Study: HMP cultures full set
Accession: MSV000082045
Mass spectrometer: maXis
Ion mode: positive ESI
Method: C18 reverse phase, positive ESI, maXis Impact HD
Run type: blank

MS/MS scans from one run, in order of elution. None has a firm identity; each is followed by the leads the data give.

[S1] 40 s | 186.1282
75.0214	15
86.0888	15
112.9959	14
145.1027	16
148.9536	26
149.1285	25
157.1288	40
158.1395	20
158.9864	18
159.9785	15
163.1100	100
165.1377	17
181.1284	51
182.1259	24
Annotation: No confident match or formula.

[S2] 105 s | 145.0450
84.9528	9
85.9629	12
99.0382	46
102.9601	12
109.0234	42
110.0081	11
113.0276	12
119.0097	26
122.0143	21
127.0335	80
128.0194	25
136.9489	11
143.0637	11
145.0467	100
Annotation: Mass differences fit H2O to 127.0335, H2O + NH3 to 110.0081, 2 H2O to 109.0234, CH2O2 to 99.0382.

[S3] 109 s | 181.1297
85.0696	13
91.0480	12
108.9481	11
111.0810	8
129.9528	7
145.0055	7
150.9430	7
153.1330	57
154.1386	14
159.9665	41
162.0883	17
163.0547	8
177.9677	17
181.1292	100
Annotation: No annotation.

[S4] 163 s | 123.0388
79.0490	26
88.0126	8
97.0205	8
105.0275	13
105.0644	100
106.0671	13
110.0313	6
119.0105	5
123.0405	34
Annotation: Mass differences fit H2O to 105.0275, CO2 to 79.0490.

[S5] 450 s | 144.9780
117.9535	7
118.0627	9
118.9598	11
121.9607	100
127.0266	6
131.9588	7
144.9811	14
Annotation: Reads as inorganic or metal-containing ion.

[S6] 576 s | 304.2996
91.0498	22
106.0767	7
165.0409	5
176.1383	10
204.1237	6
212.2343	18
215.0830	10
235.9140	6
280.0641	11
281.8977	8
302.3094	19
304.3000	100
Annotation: Best ion formula, uncertain: C21H38N+.
